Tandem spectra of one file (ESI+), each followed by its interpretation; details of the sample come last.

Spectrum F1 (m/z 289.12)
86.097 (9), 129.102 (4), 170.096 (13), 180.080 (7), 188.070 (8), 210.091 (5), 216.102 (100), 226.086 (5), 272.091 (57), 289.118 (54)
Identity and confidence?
Low-mass fragments fit 170.096 C12H12N+, 86.097 C5H12N+. RT 175 s.

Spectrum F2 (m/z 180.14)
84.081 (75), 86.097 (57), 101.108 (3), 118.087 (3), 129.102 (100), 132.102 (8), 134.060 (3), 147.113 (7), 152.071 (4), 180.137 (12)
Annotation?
Low-mass fragments fit 86.097 C5H12N+, 84.081 C5H10N+. RT 179 s.

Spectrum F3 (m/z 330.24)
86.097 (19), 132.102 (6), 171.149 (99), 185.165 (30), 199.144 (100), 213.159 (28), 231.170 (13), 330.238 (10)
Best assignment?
Low-mass fragments fit 132.102 C6H14NO2+, 86.097 C5H12N+. RT 184 s.

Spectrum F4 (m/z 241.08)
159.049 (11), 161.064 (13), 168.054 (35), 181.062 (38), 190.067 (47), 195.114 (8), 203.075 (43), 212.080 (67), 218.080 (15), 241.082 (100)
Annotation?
Not annotated. RT 188 s.

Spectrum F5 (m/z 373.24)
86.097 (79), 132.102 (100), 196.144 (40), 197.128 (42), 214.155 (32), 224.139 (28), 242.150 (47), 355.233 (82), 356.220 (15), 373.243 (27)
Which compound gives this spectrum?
Low-mass fragments fit 132.102 C6H14NO2+, 86.097 C5H12N+. RT 189 s.

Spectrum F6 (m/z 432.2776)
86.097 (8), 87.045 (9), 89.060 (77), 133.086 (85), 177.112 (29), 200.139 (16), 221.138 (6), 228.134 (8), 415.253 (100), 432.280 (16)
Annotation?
Low-mass fragments fit 133.086 C6H13O3+, 89.060 C4H9O2+, 87.045 C4H7O2+, 86.097 C5H12N+. RT 204 s.

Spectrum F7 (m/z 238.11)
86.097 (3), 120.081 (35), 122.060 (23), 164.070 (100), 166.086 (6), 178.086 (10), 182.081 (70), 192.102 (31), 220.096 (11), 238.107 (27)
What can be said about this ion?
Low-mass fragments fit 120.081 C8H10N+. RT 204 s.

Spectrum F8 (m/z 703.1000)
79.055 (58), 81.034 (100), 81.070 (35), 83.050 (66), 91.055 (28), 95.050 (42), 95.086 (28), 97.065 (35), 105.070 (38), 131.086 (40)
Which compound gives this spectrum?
Low-mass fragments fit 131.086 C10H11+, 105.070 C8H9+, 97.065 C6H9O+, 95.086 C7H11+, 95.050 C6H7O+, 91.055 C7H7+, 83.050 C5H7O+, 81.070 C6H9+, 81.034 C5H5O+, 79.055 C6H7+. RT 209 s.

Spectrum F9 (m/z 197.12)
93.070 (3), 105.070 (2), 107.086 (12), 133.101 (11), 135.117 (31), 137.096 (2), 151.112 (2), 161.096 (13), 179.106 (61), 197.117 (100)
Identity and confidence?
Unknown. RT 214 s.

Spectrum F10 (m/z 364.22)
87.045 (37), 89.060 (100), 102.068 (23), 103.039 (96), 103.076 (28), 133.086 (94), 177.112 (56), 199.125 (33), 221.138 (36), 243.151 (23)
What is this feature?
Low-mass fragments fit 133.086 C6H13O3+, 103.076 C5H11O2+, 103.039 C4H7O3+, 89.060 C4H9O2+, 87.045 C4H7O2+. RT 214 s.

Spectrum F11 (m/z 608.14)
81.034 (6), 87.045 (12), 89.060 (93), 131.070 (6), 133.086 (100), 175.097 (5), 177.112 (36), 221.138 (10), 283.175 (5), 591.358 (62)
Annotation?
Low-mass fragments fit 133.086 C6H13O3+, 131.070 C6H11O3+, 89.060 C4H9O2+, 87.045 C4H7O2+, 81.034 C5H5O+. RT 215 s.

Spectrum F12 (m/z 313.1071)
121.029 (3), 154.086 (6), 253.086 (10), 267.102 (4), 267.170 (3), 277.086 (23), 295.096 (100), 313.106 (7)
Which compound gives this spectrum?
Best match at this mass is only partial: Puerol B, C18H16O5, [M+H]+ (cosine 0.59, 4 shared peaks). RT 216 s.

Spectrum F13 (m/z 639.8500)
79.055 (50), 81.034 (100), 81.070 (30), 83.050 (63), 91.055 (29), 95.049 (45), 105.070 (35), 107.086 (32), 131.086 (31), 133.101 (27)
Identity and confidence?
Low-mass fragments fit 133.101 C10H13+, 131.086 C10H11+, 107.086 C8H11+, 105.070 C8H9+, 95.049 C6H7O+, 91.055 C7H7+, 83.050 C5H7O+, 81.070 C6H9+, 81.034 C5H5O+, 79.055 C6H7+. RT 218 s.

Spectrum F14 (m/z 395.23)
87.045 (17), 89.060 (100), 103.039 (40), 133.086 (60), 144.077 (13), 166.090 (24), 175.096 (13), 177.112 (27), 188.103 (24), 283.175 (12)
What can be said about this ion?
Low-mass fragments fit 144.077 C5H10N3O2+, 133.086 C6H13O3+, 103.039 C4H7O3+, 89.060 C4H9O2+, 87.045 C4H7O2+. RT 218 s.

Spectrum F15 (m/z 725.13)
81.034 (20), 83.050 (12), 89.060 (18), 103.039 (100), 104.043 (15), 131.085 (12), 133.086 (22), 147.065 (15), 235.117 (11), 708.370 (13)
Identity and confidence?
Low-mass fragments fit 133.086 C6H13O3+, 131.085 C10H11+, 103.039 C4H7O3+, 89.060 C4H9O2+, 83.050 C5H7O+, 81.034 C5H5O+. RT 219 s.

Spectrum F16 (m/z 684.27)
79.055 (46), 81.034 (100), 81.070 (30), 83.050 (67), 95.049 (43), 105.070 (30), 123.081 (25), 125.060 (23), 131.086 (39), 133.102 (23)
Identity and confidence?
Low-mass fragments fit 133.102 C10H13+, 131.086 C10H11+, 125.060 C7H9O2+, 123.081 C8H11O+, 105.070 C8H9+, 95.049 C6H7O+, 83.050 C5H7O+, 81.070 C6H9+, 81.034 C5H5O+, 79.055 C6H7+. RT 219 s.

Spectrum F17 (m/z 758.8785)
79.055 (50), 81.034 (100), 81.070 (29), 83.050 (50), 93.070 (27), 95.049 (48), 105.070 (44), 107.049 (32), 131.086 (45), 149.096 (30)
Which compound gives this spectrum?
Low-mass fragments fit 149.096 C10H13O+, 131.086 C10H11+, 107.049 C7H7O+, 105.070 C8H9+, 95.049 C6H7O+, 93.070 C7H9+, 83.050 C5H7O+, 81.070 C6H9+, 81.034 C5H5O+, 79.055 C6H7+. RT 220 s.

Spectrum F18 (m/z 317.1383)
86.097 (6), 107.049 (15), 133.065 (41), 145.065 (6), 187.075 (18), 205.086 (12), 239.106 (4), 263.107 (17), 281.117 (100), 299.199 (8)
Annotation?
Low-mass fragments fit 107.049 C7H7O+, 86.097 C5H12N+. RT 222 s.

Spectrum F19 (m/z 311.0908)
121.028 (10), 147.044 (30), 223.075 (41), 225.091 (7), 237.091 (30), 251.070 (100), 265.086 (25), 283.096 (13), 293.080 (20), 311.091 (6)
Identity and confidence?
No confident match or formula. RT 223 s.

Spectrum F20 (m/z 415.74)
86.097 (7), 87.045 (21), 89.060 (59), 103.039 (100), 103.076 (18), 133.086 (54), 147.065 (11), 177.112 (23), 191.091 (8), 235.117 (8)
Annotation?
Low-mass fragments fit 133.086 C6H13O3+, 103.076 C5H11O2+, 103.039 C4H7O3+, 89.060 C4H9O2+, 87.045 C4H7O2+, 86.097 C5H12N+. RT 224 s.

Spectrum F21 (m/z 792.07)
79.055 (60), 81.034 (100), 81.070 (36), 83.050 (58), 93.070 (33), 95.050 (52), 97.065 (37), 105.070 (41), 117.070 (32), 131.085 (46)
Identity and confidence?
Low-mass fragments fit 131.085 C10H11+, 117.070 C9H9+, 105.070 C8H9+, 97.065 C6H9O+, 95.050 C6H7O+, 93.070 C7H9+, 83.050 C5H7O+, 81.070 C6H9+, 81.034 C5H5O+, 79.055 C6H7+. RT 226 s.

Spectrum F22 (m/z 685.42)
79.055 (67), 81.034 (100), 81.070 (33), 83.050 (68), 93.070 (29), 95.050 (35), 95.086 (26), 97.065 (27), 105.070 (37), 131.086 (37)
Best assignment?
Low-mass fragments fit 131.086 C10H11+, 105.070 C8H9+, 97.065 C6H9O+, 95.086 C7H11+, 95.050 C6H7O+, 93.070 C7H9+, 83.050 C5H7O+, 81.070 C6H9+, 81.034 C5H5O+, 79.055 C6H7+. RT 226 s.

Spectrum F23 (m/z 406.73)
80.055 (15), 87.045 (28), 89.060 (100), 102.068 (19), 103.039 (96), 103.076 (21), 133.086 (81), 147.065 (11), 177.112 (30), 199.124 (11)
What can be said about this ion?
Low-mass fragments fit 133.086 C6H13O3+, 103.076 C5H11O2+, 103.039 C4H7O3+, 89.060 C4H9O2+, 87.045 C4H7O2+. RT 226 s.

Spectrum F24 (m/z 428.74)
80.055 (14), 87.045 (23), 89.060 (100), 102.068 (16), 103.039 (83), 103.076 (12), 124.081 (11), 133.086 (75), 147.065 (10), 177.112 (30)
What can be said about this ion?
Low-mass fragments fit 133.086 C6H13O3+, 103.076 C5H11O2+, 103.039 C4H7O3+, 89.060 C4H9O2+, 87.045 C4H7O2+. RT 228 s.

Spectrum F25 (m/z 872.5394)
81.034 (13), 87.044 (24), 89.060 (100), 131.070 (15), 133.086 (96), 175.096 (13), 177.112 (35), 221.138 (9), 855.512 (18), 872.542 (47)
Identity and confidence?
Low-mass fragments fit 133.086 C6H13O3+, 131.070 C6H11O3+, 89.060 C4H9O2+, 87.044 C4H7O2+, 81.034 C5H5O+. RT 229 s.

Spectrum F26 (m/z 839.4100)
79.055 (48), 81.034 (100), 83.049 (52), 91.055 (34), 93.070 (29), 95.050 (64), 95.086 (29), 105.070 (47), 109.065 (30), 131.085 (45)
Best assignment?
Low-mass fragments fit 131.085 C10H11+, 109.065 C7H9O+, 105.070 C8H9+, 95.086 C7H11+, 95.050 C6H7O+, 93.070 C7H9+, 91.055 C7H7+, 83.049 C5H7O+, 81.034 C5H5O+, 79.055 C6H7+. RT 231 s.

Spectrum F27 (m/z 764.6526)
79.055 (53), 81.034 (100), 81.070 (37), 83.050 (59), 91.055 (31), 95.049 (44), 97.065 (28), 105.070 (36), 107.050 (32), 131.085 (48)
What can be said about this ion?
Low-mass fragments fit 131.085 C10H11+, 107.050 C7H7O+, 105.070 C8H9+, 97.065 C6H9O+, 95.049 C6H7O+, 91.055 C7H7+, 83.050 C5H7O+, 81.070 C6H9+, 81.034 C5H5O+, 79.055 C6H7+. RT 233 s.

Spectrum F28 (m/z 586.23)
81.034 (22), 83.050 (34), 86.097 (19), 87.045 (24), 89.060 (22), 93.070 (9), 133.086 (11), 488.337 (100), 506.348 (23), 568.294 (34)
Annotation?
Low-mass fragments fit 93.070 C7H9+, 89.060 C4H9O2+, 87.045 C4H7O2+, 86.097 C5H12N+, 83.050 C5H7O+, 81.034 C5H5O+. RT 234 s.

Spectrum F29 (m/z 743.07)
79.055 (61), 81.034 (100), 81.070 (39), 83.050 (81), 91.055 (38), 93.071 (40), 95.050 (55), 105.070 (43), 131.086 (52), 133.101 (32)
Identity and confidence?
Low-mass fragments fit 133.101 C10H13+, 131.086 C10H11+, 105.070 C8H9+, 95.050 C6H7O+, 93.071 C7H9+, 91.055 C7H7+, 83.050 C5H7O+, 81.070 C6H9+, 81.034 C5H5O+, 79.055 C6H7+. RT 235 s.

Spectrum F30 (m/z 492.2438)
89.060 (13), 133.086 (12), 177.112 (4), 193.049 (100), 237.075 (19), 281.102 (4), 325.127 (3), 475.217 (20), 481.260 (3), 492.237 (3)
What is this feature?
Low-mass fragments fit 133.086 C6H13O3+, 89.060 C4H9O2+. RT 236 s.

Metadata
Sample origin: Homo sapiens
MS platform: Q Exactive
Run details: material: feces; method: Q Exactive
Project: AMG SeedGrant
Tags: fecal, American gut, uk gut
Repository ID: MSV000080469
